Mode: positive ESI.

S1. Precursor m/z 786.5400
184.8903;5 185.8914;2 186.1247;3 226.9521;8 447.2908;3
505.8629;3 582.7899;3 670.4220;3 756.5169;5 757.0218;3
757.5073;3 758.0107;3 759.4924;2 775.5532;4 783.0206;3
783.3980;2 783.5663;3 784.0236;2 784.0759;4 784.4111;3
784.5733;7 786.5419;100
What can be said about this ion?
Best ion formula, uncertain: C46H77NO7P+. A better scan would help confirm this. Eluted at 8.5 min.

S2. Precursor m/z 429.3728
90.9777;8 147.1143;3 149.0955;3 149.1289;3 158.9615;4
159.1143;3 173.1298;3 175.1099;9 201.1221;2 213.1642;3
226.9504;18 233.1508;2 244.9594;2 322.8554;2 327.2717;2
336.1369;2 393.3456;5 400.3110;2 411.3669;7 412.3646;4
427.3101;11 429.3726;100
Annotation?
Best ion formula, uncertain: C29H49O2+. Eluted at 8.5 min.

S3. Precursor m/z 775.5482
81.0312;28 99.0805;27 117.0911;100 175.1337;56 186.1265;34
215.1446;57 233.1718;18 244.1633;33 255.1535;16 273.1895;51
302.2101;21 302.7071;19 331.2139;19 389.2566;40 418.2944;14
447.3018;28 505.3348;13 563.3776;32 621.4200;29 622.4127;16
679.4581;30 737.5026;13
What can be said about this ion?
By mass alone: 117.0911 C6H13O2+, 99.0805 C6H11O+. Eluted at 8.5 min.

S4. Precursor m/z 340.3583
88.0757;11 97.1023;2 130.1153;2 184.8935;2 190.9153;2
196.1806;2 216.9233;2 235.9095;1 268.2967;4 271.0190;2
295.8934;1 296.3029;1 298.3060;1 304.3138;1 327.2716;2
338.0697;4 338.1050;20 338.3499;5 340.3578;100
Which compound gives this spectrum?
Best ion formula, uncertain: C22H46NO+. A better scan would help confirm this. Eluted at 8.5 min.

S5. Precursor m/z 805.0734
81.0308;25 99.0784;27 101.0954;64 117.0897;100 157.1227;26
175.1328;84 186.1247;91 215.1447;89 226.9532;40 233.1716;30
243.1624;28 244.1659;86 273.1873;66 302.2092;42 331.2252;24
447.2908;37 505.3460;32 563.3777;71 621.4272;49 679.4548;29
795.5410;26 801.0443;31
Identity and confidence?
By mass alone: 157.1227 C9H17O2+. Eluted at 8.7 min.

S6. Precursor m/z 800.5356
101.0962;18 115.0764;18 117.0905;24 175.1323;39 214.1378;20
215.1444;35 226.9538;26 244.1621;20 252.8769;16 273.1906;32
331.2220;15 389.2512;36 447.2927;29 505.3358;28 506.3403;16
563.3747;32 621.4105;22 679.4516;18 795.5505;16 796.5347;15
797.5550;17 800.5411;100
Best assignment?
By mass alone: 101.0962 C6H13O+. Eluted at 8.8 min.

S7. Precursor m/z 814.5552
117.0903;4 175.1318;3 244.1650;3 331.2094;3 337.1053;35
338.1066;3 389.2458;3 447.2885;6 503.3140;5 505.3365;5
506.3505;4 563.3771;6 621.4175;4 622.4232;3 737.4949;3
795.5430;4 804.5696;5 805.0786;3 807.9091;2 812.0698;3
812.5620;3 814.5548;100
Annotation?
A weak lead: PS 36:0, C42H82NO10P, [M+Na]+. A better scan would help confirm this. (p = 0.54). Eluted at 8.8 min.
Peak formulas, by exact mass: 117.0903 C6H13O2+ | 175.1318 C9H19O3+ | 503.3140 C26H48O7P+ | 622.4232 C33H62NNaO6P+ | 814.5548 C42H82NNaO10P+ precursor

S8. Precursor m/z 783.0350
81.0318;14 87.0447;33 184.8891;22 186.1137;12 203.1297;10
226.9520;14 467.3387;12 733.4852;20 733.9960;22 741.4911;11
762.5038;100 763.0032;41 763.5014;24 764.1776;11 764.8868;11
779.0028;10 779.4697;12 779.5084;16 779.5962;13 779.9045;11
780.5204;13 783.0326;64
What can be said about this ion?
By mass alone: 87.0447 C4H7O2+. Eluted at 8.8 min.

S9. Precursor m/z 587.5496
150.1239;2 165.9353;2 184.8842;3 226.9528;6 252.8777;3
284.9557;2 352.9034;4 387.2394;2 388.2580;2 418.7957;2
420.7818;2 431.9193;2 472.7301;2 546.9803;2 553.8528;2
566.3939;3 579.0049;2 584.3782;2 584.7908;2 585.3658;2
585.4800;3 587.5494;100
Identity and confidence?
Best ion formula, uncertain: C36H72N2NaO2+. This ion alone may not settle the call. Eluted at 8.9 min.

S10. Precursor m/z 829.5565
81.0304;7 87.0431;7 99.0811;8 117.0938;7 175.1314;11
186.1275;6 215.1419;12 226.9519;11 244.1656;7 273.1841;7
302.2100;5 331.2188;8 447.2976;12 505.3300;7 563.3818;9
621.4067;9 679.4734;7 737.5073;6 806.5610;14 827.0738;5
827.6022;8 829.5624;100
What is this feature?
By mass alone: 99.0811 C6H11O+, 87.0431 C4H7O2+. Eluted at 8.9 min.

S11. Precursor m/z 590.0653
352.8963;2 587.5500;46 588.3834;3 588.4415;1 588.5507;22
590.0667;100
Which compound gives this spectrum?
Likely inorganic or metal-containing ion. A better scan would help confirm this. (p = 0.78). Eluted at 9.1 min.

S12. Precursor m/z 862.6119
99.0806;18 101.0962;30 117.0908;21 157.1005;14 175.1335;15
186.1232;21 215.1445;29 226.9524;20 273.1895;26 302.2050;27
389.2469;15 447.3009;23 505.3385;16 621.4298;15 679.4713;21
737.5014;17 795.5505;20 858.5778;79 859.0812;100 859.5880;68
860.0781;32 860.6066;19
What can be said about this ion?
By mass alone: 157.1005 C12H13+, 101.0962 C6H13O+, 99.0806 C6H11O+. Eluted at 9.1 min.

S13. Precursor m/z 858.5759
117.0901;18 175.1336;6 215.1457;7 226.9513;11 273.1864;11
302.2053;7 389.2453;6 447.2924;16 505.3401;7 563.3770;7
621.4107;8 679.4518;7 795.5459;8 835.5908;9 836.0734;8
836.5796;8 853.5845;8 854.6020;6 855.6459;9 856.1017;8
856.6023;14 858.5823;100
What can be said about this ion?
Unassigned. Eluted at 9.1 min.

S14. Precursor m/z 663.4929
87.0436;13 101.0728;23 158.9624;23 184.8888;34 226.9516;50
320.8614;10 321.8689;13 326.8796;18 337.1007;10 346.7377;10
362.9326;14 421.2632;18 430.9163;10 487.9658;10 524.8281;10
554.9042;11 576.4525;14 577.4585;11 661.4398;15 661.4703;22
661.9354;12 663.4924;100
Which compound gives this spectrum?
Best ion formula, uncertain: C36H68N2NaO7+. A better scan would help confirm this. Some main peaks are unassigned, so the spectrum may be mixed. Eluted at 9.2 min.

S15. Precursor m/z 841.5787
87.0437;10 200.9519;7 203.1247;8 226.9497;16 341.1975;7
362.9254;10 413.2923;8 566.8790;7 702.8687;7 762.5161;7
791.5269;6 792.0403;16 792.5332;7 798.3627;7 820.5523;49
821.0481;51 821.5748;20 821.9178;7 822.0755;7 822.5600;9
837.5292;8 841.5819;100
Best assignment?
Losses from the precursor: HF to 821.5748. By mass alone: 87.0437 C4H7O2+. Eluted at 9.2 min.

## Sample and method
Organism or sample type: Homo sapiens
Mass spectrometer: maXis
Material: feces
Title: Danone fermentation study
